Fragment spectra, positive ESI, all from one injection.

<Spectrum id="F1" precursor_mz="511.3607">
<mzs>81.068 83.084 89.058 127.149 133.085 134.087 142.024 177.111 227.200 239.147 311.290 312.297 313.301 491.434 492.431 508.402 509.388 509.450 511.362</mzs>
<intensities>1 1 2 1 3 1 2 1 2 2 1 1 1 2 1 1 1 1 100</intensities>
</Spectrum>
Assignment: Best ion formula, uncertain: C29H51O7+. This scan alone may not settle the call. Observed at 466 s.

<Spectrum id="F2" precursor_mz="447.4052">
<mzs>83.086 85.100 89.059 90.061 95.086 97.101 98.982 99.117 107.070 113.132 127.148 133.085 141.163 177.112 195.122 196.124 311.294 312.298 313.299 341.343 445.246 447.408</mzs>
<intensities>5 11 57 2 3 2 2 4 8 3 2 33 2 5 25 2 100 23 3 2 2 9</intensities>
<annotation>"" "C6H13+" "" "" "" "" "" "C7H15+" "C4H11O3+" "" "" "" "" "" "C8H19O5+" "" "" "" "" "" "" ""</annotation>
</Spectrum>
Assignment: Composition C26H55O5+; not identified further. Observed at 468 s.

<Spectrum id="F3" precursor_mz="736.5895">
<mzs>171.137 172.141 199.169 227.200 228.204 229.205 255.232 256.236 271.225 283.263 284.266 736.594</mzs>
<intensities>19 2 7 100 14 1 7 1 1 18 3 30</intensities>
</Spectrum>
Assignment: Best ion formula, uncertain: C40H82NO10+. This scan alone may not settle the call. Observed at 500 s.

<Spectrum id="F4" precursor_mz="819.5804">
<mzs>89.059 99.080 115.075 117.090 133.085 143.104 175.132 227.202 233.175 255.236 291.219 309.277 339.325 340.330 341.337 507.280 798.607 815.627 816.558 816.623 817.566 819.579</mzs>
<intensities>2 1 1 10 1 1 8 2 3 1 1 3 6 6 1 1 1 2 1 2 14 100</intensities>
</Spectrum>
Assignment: Fragments with one fitting formula: 133.085 C6H13O3+, 115.075 C6H11O2+, 99.080 C6H11O+, 89.059 C4H9O2+. No formula scored well. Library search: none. Observed at 470 s.

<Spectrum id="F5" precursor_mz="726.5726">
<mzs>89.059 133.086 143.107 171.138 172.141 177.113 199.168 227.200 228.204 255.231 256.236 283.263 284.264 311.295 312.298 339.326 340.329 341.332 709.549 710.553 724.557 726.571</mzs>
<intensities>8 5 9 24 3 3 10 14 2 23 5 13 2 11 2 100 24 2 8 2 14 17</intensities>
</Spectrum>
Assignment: Best ion formula, uncertain: C38H80NO11+. This scan alone may not settle the call. Observed at 473 s.

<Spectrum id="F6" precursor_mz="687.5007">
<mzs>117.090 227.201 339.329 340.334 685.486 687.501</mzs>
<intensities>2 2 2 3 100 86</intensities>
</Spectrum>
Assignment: Best ion formula, uncertain: C36H72NaO10+. This ion alone may not settle the call. Observed at 475 s.

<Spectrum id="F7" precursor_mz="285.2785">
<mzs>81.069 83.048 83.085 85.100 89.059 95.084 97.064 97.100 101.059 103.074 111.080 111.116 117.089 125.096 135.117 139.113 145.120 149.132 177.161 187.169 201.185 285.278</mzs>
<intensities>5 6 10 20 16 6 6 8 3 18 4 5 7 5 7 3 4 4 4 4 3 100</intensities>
<annotation>"C6H9+" "C5H7O+" "C6H11+" "C6H13+" "" "C7H11+" "C6H9O+" "C7H13+" "C5H9O2+" "C5H11O2+" "C7H11O+" "C8H15+" "C6H13O2+" "C8H13O+" "" "" "" "C11H17+" "" "C11H23O2+" "" "C18H37O2+ (precursor)"</annotation>
</Spectrum>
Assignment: [M+H]+ of C18H36O2; a weak lead is stearic acid, CCCCCCCCCCCCCCCCCC(=O)O or something close to it. Observed at 447 s.
Candidates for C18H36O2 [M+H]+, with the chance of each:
  stearic acid, CCCCCCCCCCCCCCCCCC(=O)O (51%)
  7,15-dimethylhexadecanoic acid, CC(C)CCCCCCCC(C)CCCCCC(=O)O (3%)
  10,15-dimethylhexadecanoic acid, CC(C)CCCCC(C)CCCCCCCCC(=O)O (3%)
  none of these (43%)

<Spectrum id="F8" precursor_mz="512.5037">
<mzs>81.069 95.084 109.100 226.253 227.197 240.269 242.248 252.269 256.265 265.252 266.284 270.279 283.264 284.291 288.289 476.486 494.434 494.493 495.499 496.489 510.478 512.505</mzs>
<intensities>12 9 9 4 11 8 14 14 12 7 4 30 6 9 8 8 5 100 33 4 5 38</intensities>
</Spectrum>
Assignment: Composition C32H66NO3+; not identified further. This scan alone may not settle the call. Observed at 529 s.

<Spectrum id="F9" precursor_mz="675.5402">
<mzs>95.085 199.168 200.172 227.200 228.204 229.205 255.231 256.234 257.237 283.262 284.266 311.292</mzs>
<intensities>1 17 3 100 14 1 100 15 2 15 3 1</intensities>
<annotation>"" "C12H23O2+" "" "C14H27O2+" "" "" "" "" "" "C18H35O2+" "" ""</annotation>
</Spectrum>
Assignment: Best ion formula, uncertain: C38H75O9+. This ion alone may not settle the call. Observed at 533 s.

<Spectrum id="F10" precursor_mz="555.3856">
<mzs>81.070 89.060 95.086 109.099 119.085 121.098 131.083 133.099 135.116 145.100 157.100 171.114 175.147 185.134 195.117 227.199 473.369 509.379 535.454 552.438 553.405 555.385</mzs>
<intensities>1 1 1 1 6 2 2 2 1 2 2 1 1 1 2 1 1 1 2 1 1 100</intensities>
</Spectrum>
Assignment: Mass differences fit CH2O2 to 509.379. Fragments with one fitting formula: 157.100 C12H13+, 145.100 C11H13+, 135.116 C10H15+, 119.085 C9H11+, 89.060 C4H9O2+, 81.070 C6H9+. No formula scored well. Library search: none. Observed at 463 s.

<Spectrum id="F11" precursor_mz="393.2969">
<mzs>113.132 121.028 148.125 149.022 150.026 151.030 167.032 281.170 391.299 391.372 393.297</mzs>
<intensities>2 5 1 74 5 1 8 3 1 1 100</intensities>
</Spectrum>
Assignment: C22H42NaO4+; most likely C22H42O4 as [M+Na]+. No structure assigned. Observed at 455 s.

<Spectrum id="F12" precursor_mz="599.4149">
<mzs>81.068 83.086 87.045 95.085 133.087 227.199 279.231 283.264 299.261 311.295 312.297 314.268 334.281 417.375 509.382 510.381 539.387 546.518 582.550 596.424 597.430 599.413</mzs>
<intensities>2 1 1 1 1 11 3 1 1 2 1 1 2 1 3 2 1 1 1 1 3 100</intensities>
<annotation>"C6H9+" "C6H11+" "" "C7H11+" "" "C14H27O2+" "C18H31O2+" "" "" "" "" "" "" "" "C30H53O6+" "" "" "" "" "" "" "C33H59O9+ (precursor)"</annotation>
</Spectrum>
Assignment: Best ion formula, uncertain: C33H59O9+. Observed at 466 s.

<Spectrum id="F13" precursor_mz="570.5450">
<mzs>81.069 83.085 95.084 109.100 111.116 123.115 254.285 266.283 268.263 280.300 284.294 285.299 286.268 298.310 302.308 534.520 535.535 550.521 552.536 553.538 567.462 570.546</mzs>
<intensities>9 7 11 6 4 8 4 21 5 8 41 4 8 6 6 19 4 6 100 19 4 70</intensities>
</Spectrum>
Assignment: Mass differences fit 2 H2O to 534.520. Fragments with one fitting formula: 123.115 C9H15+, 109.100 C8H13+, 95.084 C7H11+, 83.085 C6H11+, 81.069 C6H9+. No formula scored well. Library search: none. Observed at 539 s.

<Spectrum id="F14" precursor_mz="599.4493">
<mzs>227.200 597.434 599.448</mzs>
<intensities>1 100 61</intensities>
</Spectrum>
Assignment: Best ion formula, uncertain: C32H64NaO8+. This ion alone may not settle the call. Observed at 477 s.

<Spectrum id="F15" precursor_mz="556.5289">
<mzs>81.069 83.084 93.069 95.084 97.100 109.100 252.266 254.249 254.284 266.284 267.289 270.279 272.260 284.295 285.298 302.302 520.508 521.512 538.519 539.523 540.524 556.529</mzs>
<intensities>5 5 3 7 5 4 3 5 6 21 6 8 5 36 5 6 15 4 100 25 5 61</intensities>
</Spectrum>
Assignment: Composition C34H70NO4+; not identified further. This scan alone may not settle the call. Observed at 525 s.

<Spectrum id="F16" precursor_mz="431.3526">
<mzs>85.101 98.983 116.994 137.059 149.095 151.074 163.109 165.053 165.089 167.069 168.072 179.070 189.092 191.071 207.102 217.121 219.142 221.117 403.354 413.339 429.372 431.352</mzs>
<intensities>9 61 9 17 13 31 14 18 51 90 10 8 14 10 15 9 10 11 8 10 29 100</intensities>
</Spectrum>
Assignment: Mass differences fit H2O to 413.339. No formula scored well. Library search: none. Observed at 516 s.

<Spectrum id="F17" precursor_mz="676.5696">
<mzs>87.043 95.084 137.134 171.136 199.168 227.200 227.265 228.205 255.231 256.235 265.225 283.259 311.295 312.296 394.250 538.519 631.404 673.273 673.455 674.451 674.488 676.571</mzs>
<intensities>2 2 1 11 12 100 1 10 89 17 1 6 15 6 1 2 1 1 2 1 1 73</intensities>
<annotation>"" "" "" "C10H19O2+" "C12H23O2+" "C14H27O2+" "" "" "C16H31O2+" "" "" "" "" "" "" "" "" "" "" "" "" "C38H78NO8+ (precursor)"</annotation>
</Spectrum>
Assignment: [M+NH4]+ of C38H74O8; a weak lead is CCCCCCCCCCCCCCCC(=O)OCCOCCOCCOCCOCCOC(=O)CCCCCCCCCCC or something close to it. This scan alone may not settle the call. Observed at 536 s.
Candidates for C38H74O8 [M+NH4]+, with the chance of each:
  CCCCCCCCCCCCCCCC(=O)OCCOCCOCCOCCOCCOC(=O)CCCCCCCCCCC (63%)
  none of these (37%)

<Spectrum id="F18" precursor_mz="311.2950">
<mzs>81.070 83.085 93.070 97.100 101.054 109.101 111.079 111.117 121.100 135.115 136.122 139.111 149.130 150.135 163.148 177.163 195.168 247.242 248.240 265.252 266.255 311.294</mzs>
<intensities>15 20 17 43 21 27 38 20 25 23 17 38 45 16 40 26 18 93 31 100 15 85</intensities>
<annotation>"C6H9+" "C6H11+" "C7H9+" "C7H13+" "" "C8H13+" "C7H11O+" "" "C9H13+" "C10H15+" "" "C9H15O+" "" "" "" "" "" "C18H31+" "" "C18H33O+" "" "C20H39O2+ (precursor)"</annotation>
</Spectrum>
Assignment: Best ion formula, uncertain: C20H39O2+. May be an in-source fragment. Observed at 494 s.

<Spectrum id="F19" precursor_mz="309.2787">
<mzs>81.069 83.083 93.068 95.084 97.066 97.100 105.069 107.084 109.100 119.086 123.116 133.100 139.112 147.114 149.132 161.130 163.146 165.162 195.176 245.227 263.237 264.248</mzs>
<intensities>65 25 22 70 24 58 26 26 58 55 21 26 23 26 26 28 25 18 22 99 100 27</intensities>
<annotation>"C6H9+" "" "C7H9+" "C7H11+" "" "C7H13+" "C8H9+" "C8H11+" "C8H13+" "C9H11+" "C9H15+" "C10H13+" "C9H15O+" "" "C11H17+" "" "C12H19+" "C12H21+" "" "" "" ""</annotation>
</Spectrum>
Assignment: Composition C20H37O2+; not identified further. This scan alone may not settle the call. Observed at 464 s.

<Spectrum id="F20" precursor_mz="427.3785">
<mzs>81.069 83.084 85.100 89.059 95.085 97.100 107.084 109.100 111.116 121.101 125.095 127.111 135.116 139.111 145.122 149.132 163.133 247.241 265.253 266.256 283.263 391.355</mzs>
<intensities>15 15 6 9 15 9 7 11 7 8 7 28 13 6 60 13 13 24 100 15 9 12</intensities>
<annotation>"C6H9+" "C6H11+" "C6H13+" "" "C7H11+" "C7H13+" "C8H11+" "C8H13+" "C8H15+" "C9H13+" "C8H13O+" "C8H15O+" "C10H15+" "C9H15O+" "C8H17O2+" "C11H17+" "" "" "" "" "" "C26H47O2+"</annotation>
</Spectrum>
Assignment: C26H51O4+; most likely C26H50O4 as [M+H]+. No structure assigned. Observed at 481 s.
Candidates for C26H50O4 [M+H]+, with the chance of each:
  FAHFA 26:0, CCCCCCCCCC(CCCCCCCC(=O)O)OC(=O)CCCCCCC (19%)
  12-octanoyloxyoctadecanoic acid, CCCCCCCC(=O)OC(CCCCCC)CCCCCCCCCCC(=O)O (16%)
  none of these (65%)

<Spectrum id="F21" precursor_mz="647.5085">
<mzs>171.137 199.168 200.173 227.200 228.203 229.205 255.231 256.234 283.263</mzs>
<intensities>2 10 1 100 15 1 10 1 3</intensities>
<annotation>"" "C12H23O2+" "" "C14H27O2+" "" "" "C16H31O2+" "" ""</annotation>
</Spectrum>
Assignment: Best ion formula, uncertain: C36H71O9+. This ion alone may not settle the call. Observed at 504 s.

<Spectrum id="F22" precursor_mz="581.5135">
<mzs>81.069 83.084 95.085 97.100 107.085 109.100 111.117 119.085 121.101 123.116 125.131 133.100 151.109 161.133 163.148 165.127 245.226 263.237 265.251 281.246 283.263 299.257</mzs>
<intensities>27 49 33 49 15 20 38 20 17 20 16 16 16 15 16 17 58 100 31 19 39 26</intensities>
<annotation>"C6H9+" "C6H11+" "C7H11+" "C7H13+" "C8H11+" "C8H13+" "C8H15+" "C9H11+" "C9H13+" "C9H15+" "C9H17+" "C10H13+" "" "" "" "C11H17O+" "C18H29+" "" "C18H33O+" "C18H33O2+" "C18H35O2+" "C18H35O3+"</annotation>
</Spectrum>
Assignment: Best ion formula, uncertain: C36H69O5+. Observed at 515 s.

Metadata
Sample origin: Homo sapiens
Acquired on: maXis
Material: feces (swab extract)
Extract: 90% ethanol
Study: AMG 500 09202016
Keywords: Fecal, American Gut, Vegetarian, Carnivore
